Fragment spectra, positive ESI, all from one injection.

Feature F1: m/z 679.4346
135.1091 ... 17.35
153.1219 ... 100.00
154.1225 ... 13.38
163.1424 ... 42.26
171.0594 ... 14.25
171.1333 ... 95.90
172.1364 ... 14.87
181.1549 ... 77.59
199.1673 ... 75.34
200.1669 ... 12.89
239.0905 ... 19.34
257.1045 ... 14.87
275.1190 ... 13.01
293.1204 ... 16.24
Tentative composition C34H63O13+. A better scan would help confirm this. Some main peaks are unassigned, so the spectrum may be mixed. Elutes at 326 s.

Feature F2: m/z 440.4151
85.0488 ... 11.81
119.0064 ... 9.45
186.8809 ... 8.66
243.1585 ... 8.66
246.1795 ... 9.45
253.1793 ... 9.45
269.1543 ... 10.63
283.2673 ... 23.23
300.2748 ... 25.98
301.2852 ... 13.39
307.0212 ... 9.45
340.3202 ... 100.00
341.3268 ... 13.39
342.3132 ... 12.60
Ion C27H54NO3+, likely [M+H]+ of C27H53NO3; structure open. A better scan would help confirm this. Elutes at 333 s.
Candidates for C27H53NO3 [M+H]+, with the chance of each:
CCCCCCCCCCCCCCCC(=O)OCCN1C(C)(C)CC(O)CC1(C)C (in silico) 15%
none of these 85%
Peaks:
342.3132 C24H40N+ (C3H14O3 lost)
340.3202 C21H42NO2+ (C6H12O lost)

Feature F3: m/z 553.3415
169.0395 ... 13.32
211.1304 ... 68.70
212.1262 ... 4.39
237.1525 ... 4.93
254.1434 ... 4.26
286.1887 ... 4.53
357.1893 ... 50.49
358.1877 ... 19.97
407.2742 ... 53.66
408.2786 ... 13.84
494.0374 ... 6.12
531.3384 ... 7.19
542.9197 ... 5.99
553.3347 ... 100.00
Tentative composition C28H50NaO9+. A better scan would help confirm this. Elutes at 336 s.
Candidates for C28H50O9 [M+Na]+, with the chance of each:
CCCCCCC=CCC(CC(=O)OC(CCCCCCC)CC(=O)O)OC1OC(C)C(O)C(O)C1O 11%
CCCCCCCC=CC(CC(=O)O)OC(=O)CC(CCCCCCC)OC1OC(C)C(O)C(O)C1O (in silico) 3%
none of these 86%
Peaks:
553.3347 C28H50NaO9+ (precursor)
407.2742 C22H40NaO5+ (C6H10O4 lost)

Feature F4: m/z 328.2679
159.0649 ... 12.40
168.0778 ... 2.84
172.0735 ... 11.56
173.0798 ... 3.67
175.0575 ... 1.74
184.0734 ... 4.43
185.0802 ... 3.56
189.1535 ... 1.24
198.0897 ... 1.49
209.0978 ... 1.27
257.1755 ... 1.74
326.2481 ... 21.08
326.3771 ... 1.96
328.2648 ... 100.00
Tentative composition C22H34NO+. A better scan would help confirm this. Elutes at 340 s.

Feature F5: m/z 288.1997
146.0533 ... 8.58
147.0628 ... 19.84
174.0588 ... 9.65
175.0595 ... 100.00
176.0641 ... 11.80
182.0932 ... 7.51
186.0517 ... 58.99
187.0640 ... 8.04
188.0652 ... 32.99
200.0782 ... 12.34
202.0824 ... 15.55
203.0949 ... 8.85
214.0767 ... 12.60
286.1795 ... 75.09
Reads as calcium adduct ion (CaC17H30N+). Elutes at 347 s.

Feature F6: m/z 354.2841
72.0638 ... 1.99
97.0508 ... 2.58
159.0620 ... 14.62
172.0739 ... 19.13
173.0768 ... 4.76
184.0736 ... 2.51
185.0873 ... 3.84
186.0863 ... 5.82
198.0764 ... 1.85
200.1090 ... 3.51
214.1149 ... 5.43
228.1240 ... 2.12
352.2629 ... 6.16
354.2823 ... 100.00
Tentative composition C24H36NO+. A better scan would help confirm this. Elutes at 349 s.

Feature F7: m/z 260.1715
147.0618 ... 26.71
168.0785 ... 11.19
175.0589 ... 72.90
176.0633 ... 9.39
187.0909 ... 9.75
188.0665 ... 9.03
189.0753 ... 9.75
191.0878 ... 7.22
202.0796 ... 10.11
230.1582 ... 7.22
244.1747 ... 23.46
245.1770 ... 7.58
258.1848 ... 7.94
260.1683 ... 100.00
Reads as calcium adduct ion (CaC15H26N+). A better scan would help confirm this. Elutes at 349 s.

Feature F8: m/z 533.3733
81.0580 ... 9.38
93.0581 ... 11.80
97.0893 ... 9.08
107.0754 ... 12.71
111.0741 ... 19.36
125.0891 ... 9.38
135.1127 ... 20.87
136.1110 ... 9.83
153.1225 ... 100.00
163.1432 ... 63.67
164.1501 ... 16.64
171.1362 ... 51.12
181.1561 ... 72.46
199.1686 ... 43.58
Tentative composition C28H53O9+. A better scan would help confirm this. Some main peaks are unassigned, so the spectrum may be mixed. Elutes at 349 s.

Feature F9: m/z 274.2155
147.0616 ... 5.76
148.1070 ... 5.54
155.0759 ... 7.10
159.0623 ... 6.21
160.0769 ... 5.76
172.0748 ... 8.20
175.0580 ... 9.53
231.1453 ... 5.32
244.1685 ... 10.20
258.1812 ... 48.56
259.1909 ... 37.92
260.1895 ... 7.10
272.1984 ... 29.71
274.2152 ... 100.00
Tentative composition C18H28NO+. A better scan would help confirm this. Elutes at 366 s.

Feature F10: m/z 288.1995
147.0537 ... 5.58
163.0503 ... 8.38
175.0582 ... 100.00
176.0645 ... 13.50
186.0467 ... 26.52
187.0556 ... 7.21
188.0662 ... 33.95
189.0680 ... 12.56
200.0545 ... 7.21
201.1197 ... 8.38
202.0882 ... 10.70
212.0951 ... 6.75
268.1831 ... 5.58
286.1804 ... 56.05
Tentative composition C18H26NO2+. Elutes at 367 s.

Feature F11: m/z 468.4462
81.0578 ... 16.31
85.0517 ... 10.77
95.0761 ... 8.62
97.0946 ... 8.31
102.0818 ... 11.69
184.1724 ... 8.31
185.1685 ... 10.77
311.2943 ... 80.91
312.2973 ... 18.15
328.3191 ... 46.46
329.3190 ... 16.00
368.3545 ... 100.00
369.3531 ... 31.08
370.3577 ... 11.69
[M+H]+ of C29H57NO3; a weak lead is CCCCCCCCCCCCCCCCCC(=O)OCCN1C(C)(C)CC(O)CC1(C)C or something close to it. A better scan would help confirm this. Elutes at 369 s.
Candidates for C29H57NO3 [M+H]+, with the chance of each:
CCCCCCCCCCCCCCCCCC(=O)OCCN1C(C)(C)CC(O)CC1(C)C 56%
none of these 44%
Peaks:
369.3531 C27H45+ (C2H13NO3 lost)
368.3545 C23H46NO2+ (C6H12O lost)
328.3191 C20H42NO2+ (C9H16O lost)
311.2943 C20H39O2+ (C9H19NO lost)

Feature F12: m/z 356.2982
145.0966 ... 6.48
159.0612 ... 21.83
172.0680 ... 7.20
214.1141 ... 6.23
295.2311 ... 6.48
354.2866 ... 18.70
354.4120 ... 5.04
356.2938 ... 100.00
Tentative composition C24H38NO+. A better scan would help confirm this. Elutes at 372 s.

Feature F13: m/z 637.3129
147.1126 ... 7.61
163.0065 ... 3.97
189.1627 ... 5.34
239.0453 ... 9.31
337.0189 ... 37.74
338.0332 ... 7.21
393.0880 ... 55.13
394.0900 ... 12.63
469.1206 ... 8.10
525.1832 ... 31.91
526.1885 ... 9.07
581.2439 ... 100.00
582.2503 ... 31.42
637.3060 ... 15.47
Tentative composition C33H51O8P2+. Elutes at 376 s.
Candidates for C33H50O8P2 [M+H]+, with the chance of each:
CC(C)(C)c1ccc(OP2(=O)OCC3(CO2)COP(=O)(Oc2ccc(C(C)(C)C)cc2C(C)(C)C)OC3)c(C(C)(C)C)c1 47%
none of these 53%
Peaks:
637.3060 C33H51O8P2+ (precursor)
581.2439 C29H43O8P2+ (C4H8 lost)
525.1832 C25H35O8P2+ (C8H16 lost)
469.1206 C21H27O8P2+ (C12H24 lost)
393.0880 C15H23O8P2+
189.1627 C14H21+

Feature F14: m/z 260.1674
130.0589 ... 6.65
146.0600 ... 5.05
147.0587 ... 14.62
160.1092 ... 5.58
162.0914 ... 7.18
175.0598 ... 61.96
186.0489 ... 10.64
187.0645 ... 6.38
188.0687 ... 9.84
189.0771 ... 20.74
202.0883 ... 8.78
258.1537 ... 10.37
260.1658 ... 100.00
Tentative composition C16H22NO2+. A better scan would help confirm this. Elutes at 380 s.

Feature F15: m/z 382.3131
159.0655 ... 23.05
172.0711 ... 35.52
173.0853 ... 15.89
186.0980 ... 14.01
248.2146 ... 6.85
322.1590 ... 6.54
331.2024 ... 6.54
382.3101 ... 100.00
Tentative composition C26H40NO+. A better scan would help confirm this. Elutes at 381 s.

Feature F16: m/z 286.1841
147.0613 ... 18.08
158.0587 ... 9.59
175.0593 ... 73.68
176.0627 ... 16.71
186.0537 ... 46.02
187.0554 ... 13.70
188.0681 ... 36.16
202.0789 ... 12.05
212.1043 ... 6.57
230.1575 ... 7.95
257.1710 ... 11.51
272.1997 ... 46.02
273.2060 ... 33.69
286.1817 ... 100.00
Tentative composition C18H24NO2+. A better scan would help confirm this. Some main peaks are unassigned, so the spectrum may be mixed. Elutes at 382 s.

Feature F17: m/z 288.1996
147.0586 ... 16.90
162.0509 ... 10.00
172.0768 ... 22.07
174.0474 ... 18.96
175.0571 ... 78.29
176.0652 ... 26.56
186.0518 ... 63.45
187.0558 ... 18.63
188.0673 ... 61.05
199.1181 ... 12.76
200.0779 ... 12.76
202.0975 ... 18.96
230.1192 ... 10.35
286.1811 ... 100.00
Tentative composition C18H26NO2+. Elutes at 392 s.

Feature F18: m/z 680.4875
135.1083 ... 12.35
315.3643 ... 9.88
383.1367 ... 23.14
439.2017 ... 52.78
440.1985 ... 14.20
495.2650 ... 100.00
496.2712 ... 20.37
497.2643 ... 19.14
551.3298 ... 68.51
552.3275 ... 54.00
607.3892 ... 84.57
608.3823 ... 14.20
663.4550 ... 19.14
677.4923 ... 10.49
Tentative composition C42H67NO4P+. Class: Organic phosphoric acids and derivatives. Elutes at 405 s.
Peaks:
663.4550 C42H64O4P+ (NH3 lost)
608.3823 C37H55NO4P+ (C5H12 lost)
607.3892 C38H56O4P+ (C4H11N lost)
552.3275 C33H47NO4P+ (C9H20 lost)
551.3298 C34H48O4P+ (C8H19N lost)
495.2650 C30H40O4P+ (C12H27N lost)
440.1985 C25H31NO4P+
439.2017 C26H32O4P+
383.1367 C22H24O4P+

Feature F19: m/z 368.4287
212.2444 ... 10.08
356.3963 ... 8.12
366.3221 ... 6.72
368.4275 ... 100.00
Tentative composition C25H54N+. A better scan would help confirm this. Elutes at 419 s.

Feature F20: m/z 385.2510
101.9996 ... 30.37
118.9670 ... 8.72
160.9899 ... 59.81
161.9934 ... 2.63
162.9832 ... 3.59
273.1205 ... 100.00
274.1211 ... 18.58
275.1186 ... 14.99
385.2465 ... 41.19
Tentative composition C19H37N4S2+. A better scan would help confirm this. Elutes at 430 s.
Candidates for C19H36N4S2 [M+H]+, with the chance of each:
6-(dioctylamino)-1H-1,3,5-triazine-2,4-dithione, CCCCCCCCN(CCCCCCCC)c1nc(=S)[nH]c(=S)[nH]1 10%
4,6-bis(octylsulfanyl)-1,3,5-triazin-2-amine, CCCCCCCCSc1nc(N)nc(SCCCCCCCC)n1 4%
6-[bis(2-ethylhexyl)amino]-1H-1,3,5-triazine-2,4-dithione, CCCCC(CC)CN(CC(CC)CCCC)c1nc(=S)[nH]c(=S)[nH]1 3%
none of these 83%
Peaks:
385.2465 C19H37N4S2+ (precursor)
273.1205 C11H21N4S2+ (C8H16 lost)

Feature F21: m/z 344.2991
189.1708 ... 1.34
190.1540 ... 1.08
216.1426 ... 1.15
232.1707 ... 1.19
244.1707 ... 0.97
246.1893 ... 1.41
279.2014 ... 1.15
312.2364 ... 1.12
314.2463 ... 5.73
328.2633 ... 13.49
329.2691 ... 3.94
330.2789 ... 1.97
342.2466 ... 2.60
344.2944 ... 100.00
Tentative composition C23H38NO+. A better scan would help confirm this. Elutes at 436 s.
Peaks:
344.2944 C23H38NO+ (precursor)
330.2789 C22H36NO+ (CH2 lost)
328.2633 C22H34NO+ (CH4 lost)
314.2463 C21H32NO+ (C2H6 lost)
244.1707 C16H22NO+ (C7H16 lost)
232.1707 C15H22NO+ (C8H16 lost)

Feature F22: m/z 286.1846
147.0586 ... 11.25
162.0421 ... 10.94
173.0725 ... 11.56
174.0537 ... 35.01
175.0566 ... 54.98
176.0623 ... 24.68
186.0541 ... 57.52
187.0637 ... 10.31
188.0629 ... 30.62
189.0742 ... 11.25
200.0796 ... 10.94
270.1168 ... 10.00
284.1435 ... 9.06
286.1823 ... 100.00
Reads as calcium adduct ion (CaC17H28N+). A better scan would help confirm this. Elutes at 438 s.

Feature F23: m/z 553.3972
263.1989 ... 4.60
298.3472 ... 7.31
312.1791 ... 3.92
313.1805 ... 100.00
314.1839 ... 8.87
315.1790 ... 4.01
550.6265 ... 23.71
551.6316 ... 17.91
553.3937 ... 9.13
Tentative composition C30H58NaO5S+. A better scan would help confirm this. Elutes at 457 s.
Candidates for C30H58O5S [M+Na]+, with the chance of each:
Didodecyl 3,3'-sulphinylbispropionate, CCCCCCCCCCCCOC(=O)CC[S+]([O-])CCC(=O)OCCCCCCCCCCCC 20%
none of these 80%

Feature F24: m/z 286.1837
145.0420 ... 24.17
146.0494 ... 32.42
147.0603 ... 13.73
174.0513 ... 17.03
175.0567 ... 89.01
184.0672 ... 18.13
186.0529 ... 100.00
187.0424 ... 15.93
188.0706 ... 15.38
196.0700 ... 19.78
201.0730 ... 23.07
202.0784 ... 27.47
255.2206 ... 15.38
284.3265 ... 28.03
Tentative composition C18H24NO2+. A better scan would help confirm this. Some main peaks are unassigned, so the spectrum may be mixed. Elutes at 503 s.

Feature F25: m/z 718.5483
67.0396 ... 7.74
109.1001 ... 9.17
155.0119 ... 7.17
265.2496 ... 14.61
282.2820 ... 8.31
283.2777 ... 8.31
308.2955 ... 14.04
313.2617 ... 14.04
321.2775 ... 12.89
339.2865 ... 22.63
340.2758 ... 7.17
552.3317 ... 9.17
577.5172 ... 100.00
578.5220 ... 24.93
Tentative composition C39H77NO8P+. A better scan would help confirm this. Elutes at 515 s.
Peaks:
577.5172 C37H69O4+ (C2H8NO4P lost)
339.2865 C21H39O3+
321.2775 C21H37O2+
308.2955 C20H38NO+
282.2820 C18H36NO+
265.2496 C18H33O+
109.1001 C8H13+

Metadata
Species: Pseudomonas aeruginosa
Mass spectrometer: microTOF LC
Run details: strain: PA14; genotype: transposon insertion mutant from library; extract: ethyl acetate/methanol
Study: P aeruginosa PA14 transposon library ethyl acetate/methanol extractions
Tags: proteomics
